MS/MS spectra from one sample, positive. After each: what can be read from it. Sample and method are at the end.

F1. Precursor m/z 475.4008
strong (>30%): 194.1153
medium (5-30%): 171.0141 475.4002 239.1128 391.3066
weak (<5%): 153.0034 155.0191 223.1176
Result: Candidate ion formulas, none certain: C27H55O6+, score 0.13. RT = 8.1 min

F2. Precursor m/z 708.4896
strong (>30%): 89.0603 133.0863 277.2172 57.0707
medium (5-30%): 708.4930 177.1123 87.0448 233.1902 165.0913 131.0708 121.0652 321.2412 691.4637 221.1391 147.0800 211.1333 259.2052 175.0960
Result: [M+NH4]+ of C36H66O12; best candidate, uncertain: Octoxynol-11, CC(C)(C)CC(C)(C)c1ccc(OCCOCCOCCOCCOCCOCCOCCOCCOCCOCCOCCO)cc1. Likely class: Benzene and substituted derivatives. RT = 8.1 min.
Assigned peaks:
  57.0707 C4H9+
  87.0448 C4H7O2+
  89.0603 C4H9O2+
  121.0652 C8H9O+
  131.0708 C6H11O3+
  133.0863 C6H13O3+
  147.0800 C10H11O+
  165.0913 C10H13O2+
  175.0960 C8H15O4+
  177.1123 C8H17O4+
  211.1333 C12H19O3+
  221.1391 C10H21O5+
  233.1902 C16H25O+
  259.2052 C18H27O+
  277.2172 C18H29O2+
  321.2412 C20H33O3+
  691.4637 C36H67O12+ (NH3 lost)
  708.4930 C36H70NO12+ (precursor)
Ranked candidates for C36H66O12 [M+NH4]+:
  Octoxynol-11, CC(C)(C)CC(C)(C)c1ccc(OCCOCCOCCOCCOCCOCCOCCOCCOCCOCCOCCO)cc1 0.64
  CCCCCCCCc1ccc(OCCOCCOCCOCCOCCOCCOCCOCCOCCOCCOCCO)cc1 0.03
  not listed 0.33

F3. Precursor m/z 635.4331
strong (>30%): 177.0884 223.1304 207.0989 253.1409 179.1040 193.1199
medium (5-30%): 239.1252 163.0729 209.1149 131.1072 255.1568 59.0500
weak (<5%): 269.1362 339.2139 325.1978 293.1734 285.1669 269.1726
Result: Small ions: 131.1072 C7H15O2+, 59.0500 C3H7O+. RT = 8.2 min

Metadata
Organism or sample type: Harpagophytum procumbens
Acquired on: Orbitrap Fusion
Setting: botanical garden, adult live plants
Material: flower
Title: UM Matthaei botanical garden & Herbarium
Tags: Plant peptides
